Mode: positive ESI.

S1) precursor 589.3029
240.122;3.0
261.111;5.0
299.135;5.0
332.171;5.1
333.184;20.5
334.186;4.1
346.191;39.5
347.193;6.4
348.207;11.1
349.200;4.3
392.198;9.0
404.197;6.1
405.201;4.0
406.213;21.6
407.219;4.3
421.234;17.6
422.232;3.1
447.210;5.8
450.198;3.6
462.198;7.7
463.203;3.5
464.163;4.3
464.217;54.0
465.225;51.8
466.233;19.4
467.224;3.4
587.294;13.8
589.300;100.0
C33H41N4O6+; most likely C33H40N4O6 as [M+H]+. No structure assigned. Retention time: 237 s.
Structure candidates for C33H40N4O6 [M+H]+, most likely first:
CC=C1C(=CC2=NC(=Cc3[nH]c(CC4NC(=O)C(CC)=C4C)c(C)c3CCC(=O)O)C(CCC(=O)O)=C2C)NC(=O)C1C (in silico) 10%
other 90%
Peak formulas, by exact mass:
m/z 299.135 C12H19N4O5+
m/z 333.184 C23H25O2+
m/z 346.191 C22H24N3O+
m/z 348.207 C22H26N3O+
m/z 349.200 C20H29O5+
m/z 404.197 C24H26N3O3+
m/z 405.201 C21H29N2O6+
m/z 406.213 C24H28N3O3+
m/z 421.234 C22H33N2O6+
m/z 422.232 C26H32NO4+
m/z 464.217 C26H30N3O5+
m/z 465.225 C26H31N3O5+•
m/z 466.233 C26H32N3O5+

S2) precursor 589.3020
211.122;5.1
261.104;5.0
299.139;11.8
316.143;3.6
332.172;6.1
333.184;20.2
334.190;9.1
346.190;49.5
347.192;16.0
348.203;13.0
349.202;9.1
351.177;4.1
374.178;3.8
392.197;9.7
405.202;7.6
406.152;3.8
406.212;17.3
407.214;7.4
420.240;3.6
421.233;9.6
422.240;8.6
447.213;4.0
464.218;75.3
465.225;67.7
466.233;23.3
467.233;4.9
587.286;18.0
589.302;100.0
C33H41N4O6+; most likely C33H40N4O6 as [M+H]+. No structure assigned. Likely class: Tetrapyrroles and derivatives. Retention time: 238 s.
Structure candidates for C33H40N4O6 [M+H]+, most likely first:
CC=C1C(=CC2=NC(=Cc3[nH]c(CC4NC(=O)C(CC)=C4C)c(C)c3CCC(=O)O)C(CCC(=O)O)=C2C)NC(=O)C1C (in silico) 13%
other 87%
Peak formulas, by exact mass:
m/z 211.122 C14H15N2+
m/z 299.139 C17H19N2O3+
m/z 333.184 C23H25O2+
m/z 346.190 C22H24N3O+
m/z 348.203 C19H28N2O4+•
m/z 349.202 C21H25N4O+
m/z 392.197 C23H26N3O3+
m/z 405.202 C21H29N2O6+
m/z 406.212 C24H28N3O3+
m/z 421.233 C22H33N2O6+
m/z 422.240 C22H34N2O6+•
m/z 464.218 C26H30N3O5+
m/z 466.233 C26H32N3O5+
m/z 589.302 C33H41N4O6+ (precursor)

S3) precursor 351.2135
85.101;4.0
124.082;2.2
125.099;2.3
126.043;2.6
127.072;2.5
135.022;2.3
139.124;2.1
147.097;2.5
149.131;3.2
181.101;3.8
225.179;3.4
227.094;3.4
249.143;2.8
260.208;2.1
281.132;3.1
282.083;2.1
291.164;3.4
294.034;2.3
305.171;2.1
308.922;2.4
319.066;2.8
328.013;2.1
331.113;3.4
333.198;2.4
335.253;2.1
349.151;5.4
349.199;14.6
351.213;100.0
Best ion formula, uncertain: C18H32NaO5+. This scan alone may not settle the call. Retention time: 218 s.

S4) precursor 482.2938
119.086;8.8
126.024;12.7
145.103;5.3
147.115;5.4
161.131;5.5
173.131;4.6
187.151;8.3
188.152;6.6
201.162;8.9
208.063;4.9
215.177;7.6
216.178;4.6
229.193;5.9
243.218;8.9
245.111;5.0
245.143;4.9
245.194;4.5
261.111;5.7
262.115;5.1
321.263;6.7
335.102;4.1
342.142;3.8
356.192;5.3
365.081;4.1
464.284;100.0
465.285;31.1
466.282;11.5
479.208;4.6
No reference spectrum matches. No formula scored well. Precursor loses H2O to 464.284. Small ions: 119.086 C9H11+. Retention time: 235 s.

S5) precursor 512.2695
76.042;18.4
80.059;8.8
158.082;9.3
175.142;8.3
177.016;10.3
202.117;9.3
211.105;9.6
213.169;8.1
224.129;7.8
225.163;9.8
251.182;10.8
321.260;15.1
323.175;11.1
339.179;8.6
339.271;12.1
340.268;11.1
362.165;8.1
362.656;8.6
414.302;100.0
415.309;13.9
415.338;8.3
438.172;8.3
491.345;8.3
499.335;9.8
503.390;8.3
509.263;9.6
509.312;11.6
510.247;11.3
Best ion formula, uncertain: C26H42NO7S+. This scan alone may not settle the call. Retention time: 224 s.

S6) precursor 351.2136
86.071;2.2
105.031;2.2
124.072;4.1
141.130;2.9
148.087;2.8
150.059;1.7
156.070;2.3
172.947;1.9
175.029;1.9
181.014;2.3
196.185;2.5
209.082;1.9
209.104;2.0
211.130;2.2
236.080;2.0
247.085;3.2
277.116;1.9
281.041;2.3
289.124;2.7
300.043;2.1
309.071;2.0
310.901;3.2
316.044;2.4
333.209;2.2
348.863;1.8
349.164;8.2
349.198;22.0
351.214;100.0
Best ion formula, uncertain: C18H32NaO5+. This scan alone may not settle the call. Retention time: 217 s.

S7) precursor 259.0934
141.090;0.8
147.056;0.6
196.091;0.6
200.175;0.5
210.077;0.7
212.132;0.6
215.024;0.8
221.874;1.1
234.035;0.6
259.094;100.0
Best ion formula, uncertain: C13H16NaO4+. This scan alone may not settle the call. Retention time: 247 s.

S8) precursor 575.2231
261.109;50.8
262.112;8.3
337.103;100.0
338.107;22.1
Best ion formula, uncertain: C31H36NaO9+. Retention time: 232 s.
Peak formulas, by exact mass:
m/z 261.109 C13H18NaO4+
m/z 337.103 C18H18NaO5+

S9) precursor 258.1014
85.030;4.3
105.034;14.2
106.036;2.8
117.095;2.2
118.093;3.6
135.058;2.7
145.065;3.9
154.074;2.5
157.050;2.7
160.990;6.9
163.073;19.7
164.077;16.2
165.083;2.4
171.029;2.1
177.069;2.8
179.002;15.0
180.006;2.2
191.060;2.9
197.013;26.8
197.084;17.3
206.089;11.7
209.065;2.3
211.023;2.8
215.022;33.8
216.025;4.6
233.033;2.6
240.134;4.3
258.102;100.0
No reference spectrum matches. No formula scored well. Retention time: 237 s.

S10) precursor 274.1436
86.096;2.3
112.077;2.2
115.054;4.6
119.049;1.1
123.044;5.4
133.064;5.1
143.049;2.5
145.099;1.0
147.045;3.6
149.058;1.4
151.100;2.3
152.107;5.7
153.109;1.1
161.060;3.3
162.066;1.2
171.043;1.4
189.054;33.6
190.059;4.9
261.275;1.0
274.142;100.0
[M+H]+ of C16H19NO3; best candidate, uncertain: O=C(C=CC=Cc1ccc(O)c(O)c1)N1CCCCC1. Retention time: 221 s.
Structure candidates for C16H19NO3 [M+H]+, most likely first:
O=C(C=CC=Cc1ccc(O)c(O)c1)N1CCCCC1 63%
O=C(C=CC=Cc1cccc(O)c1O)N1CCCCC1 (in silico) 3%
other 34%
Peak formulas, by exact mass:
m/z 86.096 C5H12N+
m/z 115.054 C9H7+
m/z 123.044 C7H7O2+
m/z 133.064 C9H9O+
m/z 143.049 C10H7O+
m/z 147.045 C9H7O2+
m/z 152.107 C9H14NO+
m/z 161.060 C10H9O2+
m/z 189.054 C11H9O3+
m/z 274.142 C16H20NO3+ (precursor)

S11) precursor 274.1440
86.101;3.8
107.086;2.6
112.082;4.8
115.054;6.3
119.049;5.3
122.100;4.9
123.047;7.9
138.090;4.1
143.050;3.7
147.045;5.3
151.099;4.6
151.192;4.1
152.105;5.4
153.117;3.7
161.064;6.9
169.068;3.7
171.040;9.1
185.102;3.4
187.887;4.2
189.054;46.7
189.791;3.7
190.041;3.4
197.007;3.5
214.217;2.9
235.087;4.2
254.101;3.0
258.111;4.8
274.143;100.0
C16H20NO3+; most likely C16H19NO3 as [M+H]+. No structure assigned. Retention time: 237 s.
Structure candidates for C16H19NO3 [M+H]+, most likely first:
O=C(C=CC=Cc1ccc(O)c(O)c1)N1CCCCC1 21%
other 79%
Peak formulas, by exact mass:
m/z 107.086 C8H11+
m/z 115.054 C9H7+
m/z 119.049 C8H7O+
m/z 138.090 C8H12NO+
m/z 189.054 C11H9O3+
m/z 258.111 C15H16NO3+
m/z 274.143 C16H20NO3+ (precursor)

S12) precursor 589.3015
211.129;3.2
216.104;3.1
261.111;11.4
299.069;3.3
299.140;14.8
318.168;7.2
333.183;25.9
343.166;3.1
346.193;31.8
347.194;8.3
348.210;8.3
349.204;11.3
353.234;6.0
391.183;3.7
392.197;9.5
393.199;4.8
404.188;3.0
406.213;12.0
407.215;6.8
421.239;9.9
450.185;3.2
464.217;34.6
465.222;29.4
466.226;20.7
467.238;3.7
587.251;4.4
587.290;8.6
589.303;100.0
Best ion formula, uncertain: C33H41N4O6+. This scan alone may not settle the call. Retention time: 239 s.
Peak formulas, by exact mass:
m/z 211.129 C7H19N2O5+
m/z 261.111 C15H17O4+
m/z 299.140 C20H17N3+•
m/z 318.168 C16H22N4O3+•
m/z 333.183 C21H23N3O+•
m/z 343.166 C19H23N2O4+
m/z 346.193 C24H26O2+•
m/z 348.210 C24H28O2+•
m/z 349.204 C23H27NO2+•
m/z 392.197 C23H26N3O3+
m/z 406.213 C24H28N3O3+
m/z 421.239 C28H29N4+
m/z 464.217 C26H30N3O5+
m/z 466.226 C30H30N2O3+•
m/z 589.303 C33H41N4O6+ (precursor)

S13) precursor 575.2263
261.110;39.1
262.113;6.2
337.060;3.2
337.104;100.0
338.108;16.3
Best ion formula, uncertain: C31H36NaO9+. Retention time: 236 s.
Peak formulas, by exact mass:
m/z 261.110 C13H18NaO4+
m/z 337.104 C18H18NaO5+

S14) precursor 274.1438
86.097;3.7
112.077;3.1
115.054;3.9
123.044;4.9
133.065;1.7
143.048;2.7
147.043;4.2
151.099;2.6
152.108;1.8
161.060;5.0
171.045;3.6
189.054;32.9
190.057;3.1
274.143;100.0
[M+H]+ of C16H19NO3; best candidate, uncertain: O=C(C=CC=Cc1ccc(O)c(O)c1)N1CCCCC1. Retention time: 221 s.
Structure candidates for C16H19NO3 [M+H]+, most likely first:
O=C(C=CC=Cc1ccc(O)c(O)c1)N1CCCCC1 65%
O=C(C=CC=Cc1cccc(O)c1O)N1CCCCC1 (in silico) 3%
other 32%
Peak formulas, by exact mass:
m/z 86.097 C5H12N+
m/z 115.054 C9H7+
m/z 123.044 C7H7O2+
m/z 133.065 C9H9O+
m/z 147.043 C9H7O2+
m/z 161.060 C10H9O2+
m/z 171.045 C11H7O2+
m/z 189.054 C11H9O3+
m/z 274.143 C16H20NO3+ (precursor)

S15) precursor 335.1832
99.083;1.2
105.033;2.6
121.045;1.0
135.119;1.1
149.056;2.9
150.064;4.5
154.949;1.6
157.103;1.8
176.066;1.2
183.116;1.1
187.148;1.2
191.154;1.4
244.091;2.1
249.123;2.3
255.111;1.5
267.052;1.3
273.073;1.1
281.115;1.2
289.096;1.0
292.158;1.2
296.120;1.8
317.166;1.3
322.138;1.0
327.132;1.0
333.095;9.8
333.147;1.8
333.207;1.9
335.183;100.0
Best ion formula, uncertain: C17H28NaO5+. This ion alone may not settle the call. Retention time: 222 s.

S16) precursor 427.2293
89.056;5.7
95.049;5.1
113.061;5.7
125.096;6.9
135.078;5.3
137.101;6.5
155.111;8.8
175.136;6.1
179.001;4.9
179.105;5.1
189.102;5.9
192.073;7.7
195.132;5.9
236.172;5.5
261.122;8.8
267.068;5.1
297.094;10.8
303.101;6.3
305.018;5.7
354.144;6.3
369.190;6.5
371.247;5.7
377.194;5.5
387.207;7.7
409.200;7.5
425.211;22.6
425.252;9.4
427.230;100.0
Ion formula C20H36NaO8+; adduct and structure open. This ion alone may not settle the call. Retention time: 242 s.

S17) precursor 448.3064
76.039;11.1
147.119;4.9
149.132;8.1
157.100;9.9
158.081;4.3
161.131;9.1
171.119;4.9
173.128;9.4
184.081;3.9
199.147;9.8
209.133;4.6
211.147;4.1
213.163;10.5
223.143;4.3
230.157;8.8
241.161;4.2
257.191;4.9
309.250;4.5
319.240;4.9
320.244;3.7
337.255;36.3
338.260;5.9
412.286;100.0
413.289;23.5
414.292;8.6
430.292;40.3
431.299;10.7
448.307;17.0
Ion formula C26H42NO5+; adduct and structure open. Likely class: Steroids and steroid derivatives. This scan alone may not settle the call. Retention time: 246 s.
Peak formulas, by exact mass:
m/z 76.039 C2H6NO2+
m/z 149.132 C11H17+
m/z 157.100 C12H13+
m/z 158.081 C7H12NO3+
m/z 209.133 C16H17+
m/z 211.147 C16H19+
m/z 213.163 C16H21+
m/z 412.286 C26H38NO3+
m/z 448.307 C26H42NO5+ (precursor)

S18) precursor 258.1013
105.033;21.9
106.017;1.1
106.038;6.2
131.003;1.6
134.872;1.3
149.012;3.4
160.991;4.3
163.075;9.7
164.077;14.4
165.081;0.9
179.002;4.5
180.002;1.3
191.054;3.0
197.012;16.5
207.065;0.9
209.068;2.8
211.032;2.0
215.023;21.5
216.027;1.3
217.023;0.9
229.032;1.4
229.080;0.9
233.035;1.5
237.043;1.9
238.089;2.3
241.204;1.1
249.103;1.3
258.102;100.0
Likely calcium adduct ion: CaC10H20NO4+. Retention time: 233 s.

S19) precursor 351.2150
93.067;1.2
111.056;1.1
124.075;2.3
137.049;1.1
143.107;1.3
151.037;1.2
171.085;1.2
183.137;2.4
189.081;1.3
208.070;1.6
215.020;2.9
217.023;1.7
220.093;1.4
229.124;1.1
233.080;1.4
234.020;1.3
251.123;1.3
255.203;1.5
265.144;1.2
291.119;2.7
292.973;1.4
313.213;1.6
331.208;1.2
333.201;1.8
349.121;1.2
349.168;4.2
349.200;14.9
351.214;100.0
Best ion formula, uncertain: C18H32NaO5+. This scan alone may not settle the call. Retention time: 221 s.

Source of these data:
Species: Homo sapiens
Acquired on: maXis
Sample metadata: material: feces
Title: Danone fermentation study
